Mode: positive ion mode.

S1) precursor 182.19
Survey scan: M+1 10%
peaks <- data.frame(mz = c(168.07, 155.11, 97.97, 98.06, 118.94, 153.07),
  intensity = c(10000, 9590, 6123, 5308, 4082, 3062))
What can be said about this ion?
The ion is C12H24N+. This scan alone may not settle the call. It comes off at 444 s. Energy setting: 15.

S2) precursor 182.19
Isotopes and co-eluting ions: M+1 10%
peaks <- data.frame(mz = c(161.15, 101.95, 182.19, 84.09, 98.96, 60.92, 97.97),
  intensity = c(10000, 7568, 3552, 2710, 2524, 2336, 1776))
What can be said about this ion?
Tentative composition C12H24N+. This scan alone may not settle the call. It comes off at 445 s. Energy setting: 15.

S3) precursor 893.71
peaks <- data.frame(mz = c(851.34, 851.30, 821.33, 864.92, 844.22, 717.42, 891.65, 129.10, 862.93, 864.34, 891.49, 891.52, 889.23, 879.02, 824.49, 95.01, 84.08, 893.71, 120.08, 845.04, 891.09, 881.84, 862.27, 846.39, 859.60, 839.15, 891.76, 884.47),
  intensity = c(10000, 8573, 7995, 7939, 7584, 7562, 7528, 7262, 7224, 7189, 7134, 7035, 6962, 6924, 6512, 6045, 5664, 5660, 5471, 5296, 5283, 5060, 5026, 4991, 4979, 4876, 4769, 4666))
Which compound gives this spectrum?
Reads as multiply charged ion. Another ion of the same compound would help confirm this. The spectrum may be mixed. It comes off at 461 s. Energy setting: 15.

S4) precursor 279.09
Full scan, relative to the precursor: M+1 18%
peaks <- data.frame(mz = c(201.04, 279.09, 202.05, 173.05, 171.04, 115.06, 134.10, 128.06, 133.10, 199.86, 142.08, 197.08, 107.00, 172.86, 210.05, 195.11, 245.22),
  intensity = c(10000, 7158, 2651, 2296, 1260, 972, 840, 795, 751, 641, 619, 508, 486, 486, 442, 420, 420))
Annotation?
The ion is C18H16OP+. This scan alone may not settle the call. It comes off at 632 s. Energy setting: 15.

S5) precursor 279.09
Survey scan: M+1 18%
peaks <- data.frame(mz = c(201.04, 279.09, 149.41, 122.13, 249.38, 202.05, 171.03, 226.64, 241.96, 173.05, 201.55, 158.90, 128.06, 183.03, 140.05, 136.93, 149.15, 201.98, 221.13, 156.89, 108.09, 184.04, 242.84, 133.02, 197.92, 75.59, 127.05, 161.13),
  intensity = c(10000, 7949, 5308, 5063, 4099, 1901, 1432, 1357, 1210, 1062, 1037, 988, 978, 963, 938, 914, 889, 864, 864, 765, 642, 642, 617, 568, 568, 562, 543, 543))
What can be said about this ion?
The ion is C18H16OP+. This scan alone may not settle the call. It comes off at 631 s. Energy setting: 15.

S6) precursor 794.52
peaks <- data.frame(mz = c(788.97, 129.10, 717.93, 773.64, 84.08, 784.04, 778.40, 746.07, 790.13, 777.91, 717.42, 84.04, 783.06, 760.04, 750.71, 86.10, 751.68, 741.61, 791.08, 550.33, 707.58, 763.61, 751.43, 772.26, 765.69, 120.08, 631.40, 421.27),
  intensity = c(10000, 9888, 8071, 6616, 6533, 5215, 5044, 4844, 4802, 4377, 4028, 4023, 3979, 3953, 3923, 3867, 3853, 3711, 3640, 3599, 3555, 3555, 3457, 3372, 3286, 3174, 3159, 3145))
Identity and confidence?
Reads as multiply charged ion. Another ion of the same compound would help confirm this. The spectrum may be mixed. It comes off at 463 s. Energy setting: 15.

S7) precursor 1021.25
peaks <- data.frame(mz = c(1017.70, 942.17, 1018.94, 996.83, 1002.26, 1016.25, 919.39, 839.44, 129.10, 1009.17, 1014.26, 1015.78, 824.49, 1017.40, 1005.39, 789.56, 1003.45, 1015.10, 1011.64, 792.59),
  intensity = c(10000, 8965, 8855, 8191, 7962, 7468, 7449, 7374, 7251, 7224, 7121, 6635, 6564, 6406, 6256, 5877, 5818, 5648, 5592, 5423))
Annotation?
Reads as multiply charged ion. Another ion of the same compound would help confirm this. The spectrum may be mixed. It comes off at 461 s. Energy setting: 15.

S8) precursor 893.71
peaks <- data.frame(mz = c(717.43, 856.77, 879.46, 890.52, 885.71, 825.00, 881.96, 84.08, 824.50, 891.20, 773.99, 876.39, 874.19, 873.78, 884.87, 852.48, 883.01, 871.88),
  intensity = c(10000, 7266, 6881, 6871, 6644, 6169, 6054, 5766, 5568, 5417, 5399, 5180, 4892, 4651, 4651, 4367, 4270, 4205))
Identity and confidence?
Reads as multiply charged ion. Another ion of the same compound would help confirm this. The spectrum may be mixed. It comes off at 450 s. Energy setting: 15.

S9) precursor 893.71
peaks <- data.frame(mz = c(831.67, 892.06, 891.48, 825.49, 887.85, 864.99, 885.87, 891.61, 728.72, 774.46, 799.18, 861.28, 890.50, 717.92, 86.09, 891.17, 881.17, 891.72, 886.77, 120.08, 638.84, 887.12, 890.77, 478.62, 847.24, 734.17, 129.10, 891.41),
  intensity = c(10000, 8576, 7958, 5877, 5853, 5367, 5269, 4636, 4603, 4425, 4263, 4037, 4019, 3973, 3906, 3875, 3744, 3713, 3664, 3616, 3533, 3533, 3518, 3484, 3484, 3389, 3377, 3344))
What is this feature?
Reads as multiply charged ion. Another ion of the same compound would help confirm this. The spectrum may be mixed. It comes off at 449 s. Energy setting: 15.

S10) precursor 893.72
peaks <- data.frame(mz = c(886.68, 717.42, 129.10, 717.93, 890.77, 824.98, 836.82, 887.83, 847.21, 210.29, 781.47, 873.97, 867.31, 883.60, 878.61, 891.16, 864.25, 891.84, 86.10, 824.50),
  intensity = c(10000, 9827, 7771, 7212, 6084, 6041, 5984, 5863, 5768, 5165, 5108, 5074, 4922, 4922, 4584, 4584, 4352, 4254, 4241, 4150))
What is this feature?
Reads as multiply charged ion. Another ion of the same compound would help confirm this. The spectrum may be mixed. It comes off at 458 s. Energy setting: 15.

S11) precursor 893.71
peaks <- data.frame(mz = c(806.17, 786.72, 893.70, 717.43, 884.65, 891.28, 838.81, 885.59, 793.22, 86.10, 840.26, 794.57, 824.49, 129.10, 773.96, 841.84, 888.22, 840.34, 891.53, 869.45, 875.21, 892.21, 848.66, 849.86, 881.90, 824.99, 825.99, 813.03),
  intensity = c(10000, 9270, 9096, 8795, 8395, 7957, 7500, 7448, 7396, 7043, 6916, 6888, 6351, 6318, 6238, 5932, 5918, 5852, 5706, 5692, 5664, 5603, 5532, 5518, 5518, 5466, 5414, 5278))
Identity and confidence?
Reads as multiply charged ion. Another ion of the same compound would help confirm this. The spectrum may be mixed. It comes off at 453 s. Energy setting: 15.

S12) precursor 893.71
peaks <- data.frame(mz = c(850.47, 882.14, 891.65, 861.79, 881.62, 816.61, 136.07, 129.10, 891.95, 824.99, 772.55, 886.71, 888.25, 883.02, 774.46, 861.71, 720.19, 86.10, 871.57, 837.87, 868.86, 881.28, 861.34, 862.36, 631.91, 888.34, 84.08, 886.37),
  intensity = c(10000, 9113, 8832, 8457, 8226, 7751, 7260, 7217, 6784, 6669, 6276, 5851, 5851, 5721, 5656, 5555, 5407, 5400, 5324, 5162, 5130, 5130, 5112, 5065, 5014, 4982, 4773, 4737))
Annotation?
Reads as multiply charged ion. Another ion of the same compound would help confirm this. The spectrum may be mixed. It comes off at 467 s. Energy setting: 15.

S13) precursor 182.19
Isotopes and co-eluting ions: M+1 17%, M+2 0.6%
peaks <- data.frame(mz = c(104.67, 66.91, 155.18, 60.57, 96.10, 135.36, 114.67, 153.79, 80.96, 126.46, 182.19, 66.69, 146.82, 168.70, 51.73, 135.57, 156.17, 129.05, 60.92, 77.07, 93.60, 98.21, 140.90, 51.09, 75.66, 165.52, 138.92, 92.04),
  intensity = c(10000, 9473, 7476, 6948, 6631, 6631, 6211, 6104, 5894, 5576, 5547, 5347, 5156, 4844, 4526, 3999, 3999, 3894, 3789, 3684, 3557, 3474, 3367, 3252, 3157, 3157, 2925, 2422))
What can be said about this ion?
The ion is C12H24N+. This scan alone may not settle the call. It comes off at 443 s. Energy setting: 15.

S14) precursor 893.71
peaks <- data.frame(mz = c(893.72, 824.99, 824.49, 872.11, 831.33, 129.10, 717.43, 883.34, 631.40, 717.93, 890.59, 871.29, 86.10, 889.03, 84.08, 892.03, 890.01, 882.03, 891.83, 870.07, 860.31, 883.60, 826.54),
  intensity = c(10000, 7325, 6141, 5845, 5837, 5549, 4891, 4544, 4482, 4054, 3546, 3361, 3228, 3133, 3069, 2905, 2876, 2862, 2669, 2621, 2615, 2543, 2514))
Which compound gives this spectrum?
Reads as multiply charged ion. Another ion of the same compound would help confirm this. The spectrum may be mixed. It comes off at 456 s. Energy setting: 15.

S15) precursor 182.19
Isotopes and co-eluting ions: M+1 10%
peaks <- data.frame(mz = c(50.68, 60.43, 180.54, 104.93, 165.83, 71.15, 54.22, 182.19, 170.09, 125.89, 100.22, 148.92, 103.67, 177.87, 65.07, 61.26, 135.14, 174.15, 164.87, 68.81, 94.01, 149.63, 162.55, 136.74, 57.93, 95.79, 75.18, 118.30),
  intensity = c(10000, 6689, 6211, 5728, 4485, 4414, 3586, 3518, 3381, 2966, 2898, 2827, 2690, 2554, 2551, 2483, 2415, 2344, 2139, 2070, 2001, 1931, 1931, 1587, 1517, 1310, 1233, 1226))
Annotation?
Tentative composition C12H24N+. This scan alone may not settle the call. It comes off at 443 s. Energy setting: 15.

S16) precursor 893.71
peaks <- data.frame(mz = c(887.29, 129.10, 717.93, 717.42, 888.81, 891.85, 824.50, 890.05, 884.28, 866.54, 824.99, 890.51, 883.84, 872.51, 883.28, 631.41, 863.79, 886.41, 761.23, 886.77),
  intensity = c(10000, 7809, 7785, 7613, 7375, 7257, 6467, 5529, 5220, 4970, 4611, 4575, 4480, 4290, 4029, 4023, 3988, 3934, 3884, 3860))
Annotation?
Reads as multiply charged ion. Another ion of the same compound would help confirm this. The spectrum may be mixed. It comes off at 462 s. Energy setting: 15.

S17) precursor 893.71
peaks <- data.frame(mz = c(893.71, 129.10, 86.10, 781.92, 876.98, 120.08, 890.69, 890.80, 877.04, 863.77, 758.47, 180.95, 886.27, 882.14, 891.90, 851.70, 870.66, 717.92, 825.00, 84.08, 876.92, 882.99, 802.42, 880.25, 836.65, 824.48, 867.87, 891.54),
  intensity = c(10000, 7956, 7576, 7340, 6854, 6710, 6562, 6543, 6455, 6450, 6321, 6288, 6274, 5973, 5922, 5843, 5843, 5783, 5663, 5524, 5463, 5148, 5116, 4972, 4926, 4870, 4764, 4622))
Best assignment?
Reads as multiply charged ion. Another ion of the same compound would help confirm this. The spectrum may be mixed. It comes off at 466 s. Energy setting: 15.

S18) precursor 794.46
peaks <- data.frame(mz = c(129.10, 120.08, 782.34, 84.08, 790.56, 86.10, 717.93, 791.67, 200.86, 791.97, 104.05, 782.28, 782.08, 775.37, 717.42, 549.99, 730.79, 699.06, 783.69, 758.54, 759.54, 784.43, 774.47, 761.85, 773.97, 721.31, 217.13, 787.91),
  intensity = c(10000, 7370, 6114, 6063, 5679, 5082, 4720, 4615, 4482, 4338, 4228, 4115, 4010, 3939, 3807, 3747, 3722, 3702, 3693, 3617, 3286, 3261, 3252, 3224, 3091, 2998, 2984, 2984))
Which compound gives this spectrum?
Reads as multiply charged ion. Another ion of the same compound would help confirm this. The spectrum may be mixed. It comes off at 461 s. Energy setting: 15.

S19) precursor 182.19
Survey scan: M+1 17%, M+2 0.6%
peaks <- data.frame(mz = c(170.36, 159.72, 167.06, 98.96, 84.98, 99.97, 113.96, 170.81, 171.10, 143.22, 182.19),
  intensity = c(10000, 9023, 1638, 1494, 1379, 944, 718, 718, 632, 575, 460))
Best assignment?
The ion is C12H24N+. This scan alone may not settle the call. It comes off at 443 s. Energy setting: 15.

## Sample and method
Mass spectrometer: Waters SYNAPT G2-S
